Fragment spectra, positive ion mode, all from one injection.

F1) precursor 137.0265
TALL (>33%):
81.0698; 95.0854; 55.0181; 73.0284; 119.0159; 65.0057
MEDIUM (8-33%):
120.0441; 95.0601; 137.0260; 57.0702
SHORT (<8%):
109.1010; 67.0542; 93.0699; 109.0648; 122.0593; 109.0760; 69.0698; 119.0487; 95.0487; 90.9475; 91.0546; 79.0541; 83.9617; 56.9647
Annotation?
Mass differences fit H2O to 119.0159. Tentative composition C4H9O3S+. Estimated probability 0.77. RT 164 s.

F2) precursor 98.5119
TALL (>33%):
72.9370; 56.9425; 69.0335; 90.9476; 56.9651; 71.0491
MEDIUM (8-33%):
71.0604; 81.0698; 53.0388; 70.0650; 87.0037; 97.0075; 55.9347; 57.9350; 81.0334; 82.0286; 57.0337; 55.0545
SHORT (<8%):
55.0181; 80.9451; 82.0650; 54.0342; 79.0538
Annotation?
No confident match or formula. RT 180 s.

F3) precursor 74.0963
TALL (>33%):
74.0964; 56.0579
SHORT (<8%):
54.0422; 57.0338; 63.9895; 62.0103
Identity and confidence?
Composition C4H12N+; not identified further. RT 159 s.

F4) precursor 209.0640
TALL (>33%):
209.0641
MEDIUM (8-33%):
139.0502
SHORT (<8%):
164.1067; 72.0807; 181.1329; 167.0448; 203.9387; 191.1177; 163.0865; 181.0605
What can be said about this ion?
Composition C6H10N4NaO3+; not identified further. This ion alone may not settle the call. RT 164 s.

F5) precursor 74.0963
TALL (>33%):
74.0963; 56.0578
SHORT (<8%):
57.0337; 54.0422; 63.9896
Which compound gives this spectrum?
Composition C4H12N+; not identified further. RT 180 s.

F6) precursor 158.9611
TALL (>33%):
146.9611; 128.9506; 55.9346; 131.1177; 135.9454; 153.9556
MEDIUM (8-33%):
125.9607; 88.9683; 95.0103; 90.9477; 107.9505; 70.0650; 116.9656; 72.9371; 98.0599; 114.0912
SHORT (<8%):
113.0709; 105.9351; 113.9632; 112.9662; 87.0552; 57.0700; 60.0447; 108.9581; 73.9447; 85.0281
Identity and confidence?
Reads as inorganic or metal-containing ion. Estimated probability 0.80. RT 164 s.

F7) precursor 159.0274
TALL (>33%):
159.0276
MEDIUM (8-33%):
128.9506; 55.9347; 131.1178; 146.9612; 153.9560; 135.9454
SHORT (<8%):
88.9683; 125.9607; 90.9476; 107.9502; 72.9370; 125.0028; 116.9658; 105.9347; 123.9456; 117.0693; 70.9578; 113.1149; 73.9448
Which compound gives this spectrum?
Reads as inorganic or metal-containing ion. Estimated probability 0.80. RT 172 s.

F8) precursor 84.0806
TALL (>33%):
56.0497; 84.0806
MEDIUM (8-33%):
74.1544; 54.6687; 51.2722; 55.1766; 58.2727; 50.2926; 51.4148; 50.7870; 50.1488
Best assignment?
Mass differences fit C2H4 to 56.0497. Composition C5H10N+; not identified further. A better scan would help confirm this. RT 176 s.

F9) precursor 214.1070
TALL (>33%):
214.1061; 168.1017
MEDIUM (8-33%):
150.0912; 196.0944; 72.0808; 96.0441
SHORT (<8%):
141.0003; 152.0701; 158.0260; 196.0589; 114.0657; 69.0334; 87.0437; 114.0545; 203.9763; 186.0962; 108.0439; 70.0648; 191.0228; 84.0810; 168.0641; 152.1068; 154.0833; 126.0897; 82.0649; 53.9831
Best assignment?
Mass differences fit CH2O2 to 168.1017, CH2O2 + H2O to 150.0912. Composition C10H16NO4+; not identified further. A better scan would help confirm this. Estimated probability 0.98. RT 161 s.

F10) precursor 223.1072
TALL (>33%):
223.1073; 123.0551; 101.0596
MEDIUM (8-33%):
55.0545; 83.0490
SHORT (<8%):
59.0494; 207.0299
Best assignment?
Main product ions: 123.0551 C6H7N2O+, 101.0596 C5H9O2+, 55.0545 C4H7+. Tentatively 5-(3-carbamoylpyridin-1-ium-1-yl)pentanoic acid, NC(=O)c1ccc[n+](CCCCC(=O)O)c1 or a related isomer (C11H15N2O3, [M]+). Estimated probability 0.52. RT 164 s.
Candidates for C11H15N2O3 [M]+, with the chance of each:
  5-(3-carbamoylpyridin-1-ium-1-yl)pentanoic acid, NC(=O)c1ccc[n+](CCCCC(=O)O)c1 0.48
  5-(4-carbamoylpyridin-1-ium-1-yl)pentanoic acid, NC(=O)c1cc[n+](CCCCC(=O)O)cc1 0.12
  something else 0.40

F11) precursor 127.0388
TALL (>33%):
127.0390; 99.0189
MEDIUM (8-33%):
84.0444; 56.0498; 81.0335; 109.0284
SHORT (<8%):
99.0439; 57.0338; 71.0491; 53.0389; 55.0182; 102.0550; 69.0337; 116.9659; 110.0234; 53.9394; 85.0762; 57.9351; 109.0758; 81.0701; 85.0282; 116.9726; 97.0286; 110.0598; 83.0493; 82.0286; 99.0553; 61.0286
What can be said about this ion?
Mass differences fit H2O to 109.0284, CO to 99.0439, CH2O2 to 81.0335, C2H2O3 to 53.0389. Tentative composition C6H7O3+. RT 159 s.

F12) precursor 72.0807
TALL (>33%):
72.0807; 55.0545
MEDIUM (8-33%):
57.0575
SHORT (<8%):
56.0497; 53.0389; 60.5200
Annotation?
Mass differences fit NH3 to 55.0545. Composition C4H10N+; not identified further. Estimated probability 1.00. RT 181 s.

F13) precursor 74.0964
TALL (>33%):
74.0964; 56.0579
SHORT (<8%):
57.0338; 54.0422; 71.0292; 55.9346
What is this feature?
Composition C4H12N+; not identified further. RT 172 s.

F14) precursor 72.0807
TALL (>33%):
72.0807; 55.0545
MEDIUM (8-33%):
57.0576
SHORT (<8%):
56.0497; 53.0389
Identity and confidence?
Mass differences fit NH3 to 55.0545. Composition C4H10N+; not identified further. Estimated probability 1.00. RT 172 s.

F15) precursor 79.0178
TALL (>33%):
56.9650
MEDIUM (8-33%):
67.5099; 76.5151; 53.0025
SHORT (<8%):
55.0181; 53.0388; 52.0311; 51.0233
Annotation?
Composition C5H3O+; not identified further. This ion alone may not settle the call. Some main peaks are unassigned, so the spectrum may be mixed. RT 168 s.

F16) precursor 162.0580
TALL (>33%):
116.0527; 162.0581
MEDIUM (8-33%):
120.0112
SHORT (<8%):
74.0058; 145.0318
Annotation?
Mass differences fit C3H6 to 120.0112, CH2O2 to 116.0527. Fragments: 145.0318 C6H9O2S+, 120.0112 C3H6NO2S+, 116.0527 C5H10NS+, 74.0058 C2H4NS+. [M+H]+ of C6H11NO2S; best candidate, uncertain: S-allyl-L-cysteine, C=CCSCC(N)C(=O)O. Estimated probability 0.58. RT 180 s.
Candidates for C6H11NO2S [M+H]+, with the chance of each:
  S-allyl-L-cysteine, C=CCSCC(N)C(=O)O 0.58
  6-methylthiomorpholine-3-carboxylic acid, CC1CNC(C(=O)O)CS1 0.05
  5-methylthiomorpholine-3-carboxylic acid, CC1CSCC(C(=O)O)N1 0.03
  something else 0.34

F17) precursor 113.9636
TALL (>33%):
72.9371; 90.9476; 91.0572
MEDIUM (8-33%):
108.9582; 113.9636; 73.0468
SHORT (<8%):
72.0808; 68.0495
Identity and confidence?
Probably not a sample metabolite as such: iron adduct ion, FeC2H4NO+. Estimated probability 0.97. RT 172 s.

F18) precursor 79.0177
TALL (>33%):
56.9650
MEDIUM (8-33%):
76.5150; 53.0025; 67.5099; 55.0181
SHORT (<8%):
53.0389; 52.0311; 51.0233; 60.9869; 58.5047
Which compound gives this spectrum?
Composition C5H3O+; not identified further. This ion alone may not settle the call. Some main peaks are unassigned, so the spectrum may be mixed. RT 176 s.

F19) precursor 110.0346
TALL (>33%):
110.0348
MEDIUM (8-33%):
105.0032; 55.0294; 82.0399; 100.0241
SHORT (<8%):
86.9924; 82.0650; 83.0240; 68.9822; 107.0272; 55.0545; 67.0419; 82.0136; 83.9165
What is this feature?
Mass differences fit HCN to 83.0240, CO to 82.0399. Composition C4H4N3O+; not identified further. This ion alone may not settle the call. RT 171 s.

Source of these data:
Organism: Homo sapiens
Sample: material: stool; extract: lyophilized; method: LC-MS/MS positive, data-dependent MS2 setting IE0; treatment: omnivore diet
Study: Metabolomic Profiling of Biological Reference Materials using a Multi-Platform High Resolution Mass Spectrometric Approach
Tags: Metabolomics, Biofluid
MassIVE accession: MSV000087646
